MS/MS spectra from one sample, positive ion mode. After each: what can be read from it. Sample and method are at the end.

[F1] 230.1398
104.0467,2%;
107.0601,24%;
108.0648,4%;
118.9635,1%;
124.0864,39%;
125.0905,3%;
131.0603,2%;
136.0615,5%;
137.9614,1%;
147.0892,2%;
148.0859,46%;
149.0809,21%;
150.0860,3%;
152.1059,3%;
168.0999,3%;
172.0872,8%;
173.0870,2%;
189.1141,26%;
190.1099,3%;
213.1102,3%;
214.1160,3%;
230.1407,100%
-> Small ions: 148.0859 C8H10N3+, 124.0864 C6H10N3+, 107.0601 C6H7N2+. No confident formula. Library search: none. Eluted at 13.1 min.

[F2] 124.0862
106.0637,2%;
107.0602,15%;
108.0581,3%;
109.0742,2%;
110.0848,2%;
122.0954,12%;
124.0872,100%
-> Likely formula C6H9N3 ([M+H]+, ion C6H10N3+). Eluted at 13.1 min.

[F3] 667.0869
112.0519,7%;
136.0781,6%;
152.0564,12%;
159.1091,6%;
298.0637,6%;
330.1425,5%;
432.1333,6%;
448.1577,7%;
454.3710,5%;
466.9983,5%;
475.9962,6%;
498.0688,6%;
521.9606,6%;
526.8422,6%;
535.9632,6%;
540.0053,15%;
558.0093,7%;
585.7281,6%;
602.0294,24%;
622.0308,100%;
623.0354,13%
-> No confident formula. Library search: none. Eluted at 13.6 min.

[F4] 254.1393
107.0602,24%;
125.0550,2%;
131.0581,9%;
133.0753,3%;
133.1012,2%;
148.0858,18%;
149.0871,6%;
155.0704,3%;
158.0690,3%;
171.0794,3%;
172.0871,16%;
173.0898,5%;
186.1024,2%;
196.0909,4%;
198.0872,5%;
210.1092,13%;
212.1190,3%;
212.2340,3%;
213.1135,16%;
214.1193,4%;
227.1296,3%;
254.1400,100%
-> Composition C14H16N5+; not identified further. A better scan would help confirm this. Eluted at 13.1 min.

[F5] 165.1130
103.0566,11%;
105.0479,5%;
107.0597,36% [C6H7N2+ (C2H6N2 lost)];
108.0625,11%;
116.9658,5%;
118.9667,5%;
120.0819,6%;
120.9834,4%;
123.0927,10%;
124.0856,100% [C6H10N3+ (C2H3N lost)];
125.0829,13%;
147.0668,5%;
148.0868,19% [C8H10N3+ (NH3 lost)];
149.0740,4%;
163.0988,8%
-> Composition C8H13N4+; not identified further. A better scan would help confirm this. Eluted at 13.1 min.

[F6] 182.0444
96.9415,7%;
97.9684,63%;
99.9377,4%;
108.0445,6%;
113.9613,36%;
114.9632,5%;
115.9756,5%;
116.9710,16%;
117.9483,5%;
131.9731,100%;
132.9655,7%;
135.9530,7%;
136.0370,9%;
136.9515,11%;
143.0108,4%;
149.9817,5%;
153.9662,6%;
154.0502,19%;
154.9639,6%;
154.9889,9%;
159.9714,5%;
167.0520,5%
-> Composition C8H8NO4+; not identified further. A better scan would help confirm this. Much of the strong signal is not assigned to this ion. Eluted at 13.3 min.

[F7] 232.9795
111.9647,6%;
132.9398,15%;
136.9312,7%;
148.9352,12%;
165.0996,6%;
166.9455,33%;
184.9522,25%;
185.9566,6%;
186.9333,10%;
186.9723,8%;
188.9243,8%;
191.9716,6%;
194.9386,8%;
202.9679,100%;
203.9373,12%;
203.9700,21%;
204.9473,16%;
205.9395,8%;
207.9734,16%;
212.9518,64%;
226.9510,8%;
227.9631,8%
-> Reads as inorganic or metal-containing ion. Eluted at 13.8 min.

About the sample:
Source: Staphylococcus aureus
Acquired on: maXis
Sample: time: day 6; material: culture supernatant; extract: methanol-water (4:1); strain: JE2; medium: BHI broth, anaerobic; treatment: monoculture
Study: C.acnes and S.aureus BHI coculture
